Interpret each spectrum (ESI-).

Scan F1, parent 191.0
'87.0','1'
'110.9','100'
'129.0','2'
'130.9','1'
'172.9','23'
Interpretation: Ion formula probably C6H7O7-.

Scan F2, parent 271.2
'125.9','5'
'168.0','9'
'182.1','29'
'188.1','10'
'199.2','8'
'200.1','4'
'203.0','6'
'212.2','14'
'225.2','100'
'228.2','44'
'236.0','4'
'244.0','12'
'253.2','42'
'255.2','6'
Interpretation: Ion formula probably C16H31O3-.

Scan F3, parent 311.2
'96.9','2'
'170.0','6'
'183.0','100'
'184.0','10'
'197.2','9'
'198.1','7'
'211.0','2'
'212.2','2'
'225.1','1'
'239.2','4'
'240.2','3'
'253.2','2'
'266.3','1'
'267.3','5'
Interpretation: [M-H]- of C17H28O3S; a weak lead is C11-LAS, CCCCCCC(CCCC)c1ccc(S(=O)(=O)O)cc1 or something close to it. (p = 0.51).
Structure candidates for C17H28O3S [M-H]-, most likely first: C11-LAS, CCCCCCC(CCCC)c1ccc(S(=O)(=O)O)cc1 0.10; not listed 0.90

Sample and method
MS platform: LTQ-FT
